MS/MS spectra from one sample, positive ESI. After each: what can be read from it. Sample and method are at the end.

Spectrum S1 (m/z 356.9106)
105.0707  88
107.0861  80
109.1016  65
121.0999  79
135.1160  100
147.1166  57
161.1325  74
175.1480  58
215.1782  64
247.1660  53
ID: Fragments with one fitting formula: 147.1166 C11H15+, 135.1160 C10H15+, 109.1016 C8H13+, 107.0861 C8H11+, 105.0707 C8H9+. It comes off at 6.1 min.

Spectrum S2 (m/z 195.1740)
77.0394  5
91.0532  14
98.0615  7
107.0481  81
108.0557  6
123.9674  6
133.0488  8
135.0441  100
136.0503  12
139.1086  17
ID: Ion formula C13H23O+; adduct and structure open. This scan alone may not settle the call. Much of the strong signal is not assigned to this ion. It comes off at 6.2 min.

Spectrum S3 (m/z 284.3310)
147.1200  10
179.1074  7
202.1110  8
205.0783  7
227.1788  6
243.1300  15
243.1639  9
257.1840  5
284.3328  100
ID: Tentative composition C19H42N+. It comes off at 6.2 min.

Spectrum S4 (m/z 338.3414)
81.0689  72 = C6H9+
83.0857  100 = C6H11+
95.0846  64 = C7H11+
97.1009  56 = C7H13+
100.0789  45
109.1005  47 = C8H13+
111.0804  44 = C7H11O+
121.1023  60
135.1194  55
149.1316  39 = C11H17+
ID: Likely formula C22H43NO ([M+H]+, ion C22H44NO+). Likely class: Fatty Acyls. Confidence 0.93. It comes off at 6.4 min.

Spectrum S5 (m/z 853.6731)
86.0972  33 = C5H12N+
90.9771  14
184.0735  54
310.9335  33
378.9042  22
670.6072  100
671.6075  51
794.6116  89
795.6152  31
853.6777  38 = precursor
ID: Tentatively the lipid SM 42:1;O3 (C47H95N2O7P, [M+Na]+). This scan alone may not settle the call. Confidence 0.69. It comes off at 6.5 min.

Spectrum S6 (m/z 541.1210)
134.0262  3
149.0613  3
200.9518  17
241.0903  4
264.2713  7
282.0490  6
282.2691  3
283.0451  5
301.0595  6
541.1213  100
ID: No confident match or formula. It comes off at 6.5 min.

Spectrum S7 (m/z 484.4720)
93.0702  14 = C7H9+
200.2027  16
228.2320  76 = C14H30NO+
255.2321  12 = C16H31O2+
256.2356  11
256.2567  11
283.2620  100 = C18H35O2+
284.2740  12
437.2630  12
484.4738  55 = precursor
ID: Tentative composition C30H62NO3+. Confidence 0.78. It comes off at 6.7 min.

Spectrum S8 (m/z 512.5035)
128.9508  3
256.2632  100 = C16H34NO+
257.2644  19
274.2746  9 = C16H36NO2+
283.2628  75 = C18H35O2+
284.2676  16
512.5031  40 = precursor
ID: Ion formula C32H66NO3+; adduct and structure open. This scan alone may not settle the call. Confidence 0.96. It comes off at 6.7 min.

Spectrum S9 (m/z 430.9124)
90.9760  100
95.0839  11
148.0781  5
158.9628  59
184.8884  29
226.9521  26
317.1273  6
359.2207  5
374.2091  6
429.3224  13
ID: Reads as inorganic or metal-containing ion. Confidence 0.80. It comes off at 6.8 min.

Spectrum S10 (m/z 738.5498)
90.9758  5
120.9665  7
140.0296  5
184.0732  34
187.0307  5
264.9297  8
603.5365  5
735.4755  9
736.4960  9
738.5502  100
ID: Tentative composition C41H77N3O6P+. This scan alone may not settle the call. It comes off at 6.8 min.

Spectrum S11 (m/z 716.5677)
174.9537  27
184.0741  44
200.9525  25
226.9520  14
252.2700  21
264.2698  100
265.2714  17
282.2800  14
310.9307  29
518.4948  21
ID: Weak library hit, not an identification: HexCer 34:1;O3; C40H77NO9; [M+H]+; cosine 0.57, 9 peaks. It comes off at 6.8 min.

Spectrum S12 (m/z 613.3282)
83.0601  100 = C4H7N2+
90.9768  12
119.0850  7 = C9H11+
158.9645  11
184.8900  10
200.9521  22
343.2268  9
346.8032  9
427.2323  7
503.1785  8
ID: Tentative composition C34H37N12+. This scan alone may not settle the call. Confidence 0.75. It comes off at 6.9 min.

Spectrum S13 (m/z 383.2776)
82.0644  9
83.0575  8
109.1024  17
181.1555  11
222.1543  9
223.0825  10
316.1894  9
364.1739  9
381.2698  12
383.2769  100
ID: Tentative composition C22H39O5+. This scan alone may not settle the call. It comes off at 6.9 min.

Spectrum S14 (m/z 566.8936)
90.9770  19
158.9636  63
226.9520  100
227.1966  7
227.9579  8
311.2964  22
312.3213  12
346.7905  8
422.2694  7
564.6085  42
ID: Reads as inorganic or metal-containing ion. This scan alone may not settle the call. Confidence 0.70. It comes off at 6.9 min.

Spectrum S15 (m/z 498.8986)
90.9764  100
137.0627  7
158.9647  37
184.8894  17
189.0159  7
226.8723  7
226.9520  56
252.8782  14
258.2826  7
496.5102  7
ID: Reads as inorganic or metal-containing ion. This scan alone may not settle the call. Confidence 0.78. It comes off at 7.0 min.

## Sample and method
MS platform: maXis
Strain: Lactobacillus gasseri EX336960VC03
Method: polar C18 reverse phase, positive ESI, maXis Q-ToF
Time: 72 h anaerobic incubation
Extract: methanol
Medium: fecal culture medium with bile salts
Run type: medium control
Study: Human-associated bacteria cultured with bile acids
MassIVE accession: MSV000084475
